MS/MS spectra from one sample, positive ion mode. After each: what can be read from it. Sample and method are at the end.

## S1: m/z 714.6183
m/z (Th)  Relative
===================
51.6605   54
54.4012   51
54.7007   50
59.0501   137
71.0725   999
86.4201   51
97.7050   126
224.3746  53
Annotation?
Tentative composition C47H81NNaO2+. Another ion of the same compound would help confirm this. Retention time: 1340 s. CE 20.

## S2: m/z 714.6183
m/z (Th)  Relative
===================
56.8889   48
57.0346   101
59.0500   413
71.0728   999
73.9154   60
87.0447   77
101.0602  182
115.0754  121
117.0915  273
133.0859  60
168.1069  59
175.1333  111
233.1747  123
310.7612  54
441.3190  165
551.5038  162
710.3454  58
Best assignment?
Tentative composition C47H81NNaO2+. Another ion of the same compound would help confirm this. Retention time: 1323 s. CE 20.

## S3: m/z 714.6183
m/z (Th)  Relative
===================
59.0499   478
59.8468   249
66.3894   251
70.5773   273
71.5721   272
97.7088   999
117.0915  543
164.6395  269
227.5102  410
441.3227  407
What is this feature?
Tentative composition C47H81NNaO2+. Another ion of the same compound would help confirm this. Much of the strong signal is not assigned to this ion. Retention time: 1334 s. CE 20.

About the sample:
Organism: Homo sapiens
Mass spectrometer: Thermo Q Exactive Plus Orbitrap
Sample metadata: material: adipose tissue; clinical group: lean; depot location: Subcutaneous
Study: AdipoAtlas: A Reference Lipidome for Human White Adipose Tissue
Repository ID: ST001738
